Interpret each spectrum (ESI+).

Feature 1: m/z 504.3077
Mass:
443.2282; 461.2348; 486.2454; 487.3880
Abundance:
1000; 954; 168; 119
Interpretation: Tentative composition C23H48NNaO7P+. A better scan would help confirm this. Much of the strong signal is not assigned to this ion. RT 576 s.

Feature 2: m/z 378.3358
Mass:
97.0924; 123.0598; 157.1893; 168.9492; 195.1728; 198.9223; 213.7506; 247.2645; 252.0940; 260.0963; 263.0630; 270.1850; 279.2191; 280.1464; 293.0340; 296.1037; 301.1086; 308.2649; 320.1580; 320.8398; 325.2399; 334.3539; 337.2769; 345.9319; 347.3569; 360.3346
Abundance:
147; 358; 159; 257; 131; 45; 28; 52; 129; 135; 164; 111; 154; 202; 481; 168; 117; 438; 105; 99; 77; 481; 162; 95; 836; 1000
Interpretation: Composition C22H45NNaO2+; not identified further. This ion alone may not settle the call. Much of the strong signal is not assigned to this ion. RT 587 s.

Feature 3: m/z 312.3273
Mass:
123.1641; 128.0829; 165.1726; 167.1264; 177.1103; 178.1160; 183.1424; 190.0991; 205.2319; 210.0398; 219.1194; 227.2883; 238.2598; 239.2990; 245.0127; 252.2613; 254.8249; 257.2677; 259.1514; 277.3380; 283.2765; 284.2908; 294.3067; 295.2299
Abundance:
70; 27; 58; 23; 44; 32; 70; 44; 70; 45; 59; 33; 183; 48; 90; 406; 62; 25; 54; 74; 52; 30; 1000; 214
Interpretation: Tentative composition C20H42NO+. A better scan would help confirm this. Much of the strong signal is not assigned to this ion. RT 579 s.

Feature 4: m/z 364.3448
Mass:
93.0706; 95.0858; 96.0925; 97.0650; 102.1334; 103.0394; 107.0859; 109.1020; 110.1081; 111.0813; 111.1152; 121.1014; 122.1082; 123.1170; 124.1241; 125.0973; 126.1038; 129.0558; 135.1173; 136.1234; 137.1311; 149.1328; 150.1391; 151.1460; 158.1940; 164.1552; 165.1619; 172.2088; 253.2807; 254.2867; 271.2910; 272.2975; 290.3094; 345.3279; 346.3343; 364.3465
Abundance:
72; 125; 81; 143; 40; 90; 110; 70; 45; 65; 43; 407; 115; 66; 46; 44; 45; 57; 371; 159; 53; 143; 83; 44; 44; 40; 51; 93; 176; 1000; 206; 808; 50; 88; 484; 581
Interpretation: Losses from the precursor: H2O to 346.3343. By mass alone: 149.1328 C11H17+, 135.1173 C10H15+, 123.1170 C9H15+, 121.1014 C9H13+, 111.0813 C7H11O+, 109.1020 C8H13+, 107.0859 C8H11+, 103.0394 C4H7O3+, 97.0650 C6H9O+, 95.0858 C7H11+, 93.0706 C7H9+. RT 599 s.

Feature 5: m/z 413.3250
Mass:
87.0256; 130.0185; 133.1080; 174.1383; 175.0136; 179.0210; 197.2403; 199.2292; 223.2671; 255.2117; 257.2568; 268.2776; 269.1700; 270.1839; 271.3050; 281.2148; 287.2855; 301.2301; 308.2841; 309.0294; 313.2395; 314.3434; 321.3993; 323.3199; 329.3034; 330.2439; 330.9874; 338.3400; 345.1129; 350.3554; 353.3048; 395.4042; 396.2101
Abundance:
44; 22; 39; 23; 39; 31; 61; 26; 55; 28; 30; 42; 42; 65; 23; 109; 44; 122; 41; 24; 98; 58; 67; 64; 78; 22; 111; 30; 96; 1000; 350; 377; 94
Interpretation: Composition C22H46NaO5+; not identified further. This ion alone may not settle the call. Much of the strong signal is not assigned to this ion. RT 570 s.

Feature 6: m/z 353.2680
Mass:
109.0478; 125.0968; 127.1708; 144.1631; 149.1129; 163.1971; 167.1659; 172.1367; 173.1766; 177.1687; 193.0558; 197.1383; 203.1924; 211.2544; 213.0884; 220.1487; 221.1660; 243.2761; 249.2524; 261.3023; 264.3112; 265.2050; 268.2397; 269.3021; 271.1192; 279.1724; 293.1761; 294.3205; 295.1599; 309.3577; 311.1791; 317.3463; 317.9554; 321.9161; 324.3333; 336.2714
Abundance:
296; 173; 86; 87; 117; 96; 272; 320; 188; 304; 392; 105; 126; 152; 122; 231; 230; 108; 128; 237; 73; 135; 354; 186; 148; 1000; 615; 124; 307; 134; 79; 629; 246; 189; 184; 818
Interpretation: By mass alone: 173.1766 C8H21N4+, 125.0968 C8H13O+. RT 588 s.

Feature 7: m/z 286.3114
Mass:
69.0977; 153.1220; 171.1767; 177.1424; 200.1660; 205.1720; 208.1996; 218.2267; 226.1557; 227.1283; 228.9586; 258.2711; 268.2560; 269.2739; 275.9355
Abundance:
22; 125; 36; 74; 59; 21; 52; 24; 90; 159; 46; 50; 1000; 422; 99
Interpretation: Tentative composition C18H40NO+. A better scan would help confirm this. Much of the strong signal is not assigned to this ion. RT 596 s.

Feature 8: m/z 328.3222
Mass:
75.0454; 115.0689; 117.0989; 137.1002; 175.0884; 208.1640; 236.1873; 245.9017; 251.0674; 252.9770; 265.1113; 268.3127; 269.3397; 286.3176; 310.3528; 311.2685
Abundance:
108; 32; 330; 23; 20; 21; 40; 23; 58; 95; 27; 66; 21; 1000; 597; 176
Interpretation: Tentative composition C20H42NO2+. Much of the strong signal is not assigned to this ion. RT 595 s.

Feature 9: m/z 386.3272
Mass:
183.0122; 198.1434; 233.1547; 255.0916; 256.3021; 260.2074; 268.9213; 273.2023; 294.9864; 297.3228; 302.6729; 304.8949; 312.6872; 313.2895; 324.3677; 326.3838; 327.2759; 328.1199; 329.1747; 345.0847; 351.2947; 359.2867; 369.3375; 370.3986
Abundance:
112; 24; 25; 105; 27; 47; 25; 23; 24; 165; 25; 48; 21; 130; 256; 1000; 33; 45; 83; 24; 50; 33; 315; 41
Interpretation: Tentative composition C22H44NO4+. Much of the strong signal is not assigned to this ion. RT 598 s.

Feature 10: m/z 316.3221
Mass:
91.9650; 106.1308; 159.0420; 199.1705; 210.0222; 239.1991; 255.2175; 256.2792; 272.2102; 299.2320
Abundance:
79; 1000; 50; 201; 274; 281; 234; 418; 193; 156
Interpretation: Tentative composition C19H42NO2+. Much of the strong signal is not assigned to this ion. RT 580 s.

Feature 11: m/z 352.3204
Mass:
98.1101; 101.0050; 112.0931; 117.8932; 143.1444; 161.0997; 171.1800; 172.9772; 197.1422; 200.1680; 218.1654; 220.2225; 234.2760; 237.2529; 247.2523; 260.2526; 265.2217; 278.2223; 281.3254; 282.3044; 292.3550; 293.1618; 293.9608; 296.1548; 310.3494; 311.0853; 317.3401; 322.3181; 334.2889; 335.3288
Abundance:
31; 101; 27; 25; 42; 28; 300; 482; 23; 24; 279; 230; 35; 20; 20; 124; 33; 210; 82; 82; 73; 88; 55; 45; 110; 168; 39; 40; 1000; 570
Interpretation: Tentative composition C20H43NNaO2+. This ion alone may not settle the call. Much of the strong signal is not assigned to this ion. RT 588 s.

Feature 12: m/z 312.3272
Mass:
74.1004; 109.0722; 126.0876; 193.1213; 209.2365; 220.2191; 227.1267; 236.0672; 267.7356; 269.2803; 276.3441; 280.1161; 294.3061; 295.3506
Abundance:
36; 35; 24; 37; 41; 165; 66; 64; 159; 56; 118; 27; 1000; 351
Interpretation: Tentative composition C20H42NO+. A better scan would help confirm this. Much of the strong signal is not assigned to this ion. RT 602 s.

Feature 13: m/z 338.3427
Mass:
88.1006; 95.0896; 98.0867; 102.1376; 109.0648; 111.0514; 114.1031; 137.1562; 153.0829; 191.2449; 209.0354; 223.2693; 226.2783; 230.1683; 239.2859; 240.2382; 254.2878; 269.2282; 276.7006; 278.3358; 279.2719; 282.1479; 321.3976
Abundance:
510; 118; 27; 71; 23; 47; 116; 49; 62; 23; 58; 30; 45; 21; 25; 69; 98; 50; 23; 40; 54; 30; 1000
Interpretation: Composition C22H44NO+; not identified further. A better scan would help confirm this. Much of the strong signal is not assigned to this ion. RT 572 s.

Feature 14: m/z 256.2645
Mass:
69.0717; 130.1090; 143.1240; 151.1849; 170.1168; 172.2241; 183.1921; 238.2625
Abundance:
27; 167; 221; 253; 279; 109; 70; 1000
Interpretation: Tentative composition C16H34NO+. Much of the strong signal is not assigned to this ion. RT 566 s.

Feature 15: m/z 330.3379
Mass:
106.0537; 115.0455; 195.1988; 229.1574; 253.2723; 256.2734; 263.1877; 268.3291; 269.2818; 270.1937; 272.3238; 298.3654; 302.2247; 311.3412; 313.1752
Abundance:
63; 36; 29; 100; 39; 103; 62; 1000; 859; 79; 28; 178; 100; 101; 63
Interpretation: Tentative composition C20H44NO2+. Much of the strong signal is not assigned to this ion. RT 582 s.

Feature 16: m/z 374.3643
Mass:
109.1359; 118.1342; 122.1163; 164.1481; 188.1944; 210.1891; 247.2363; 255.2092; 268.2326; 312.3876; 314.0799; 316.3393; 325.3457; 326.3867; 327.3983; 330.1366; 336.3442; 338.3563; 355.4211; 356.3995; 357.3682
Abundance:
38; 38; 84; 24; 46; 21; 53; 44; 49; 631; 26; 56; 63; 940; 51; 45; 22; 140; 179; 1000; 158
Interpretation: Tentative composition C22H48NO3+. A better scan would help confirm this. Much of the strong signal is not assigned to this ion. RT 593 s.

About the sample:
Organism: Homo sapiens
Instrument: LTQ Orbitrap Velos
Sample: material: cells; treatment: viral protein orf6 plasmid; strain: HEK293T; time: 48 h
Study: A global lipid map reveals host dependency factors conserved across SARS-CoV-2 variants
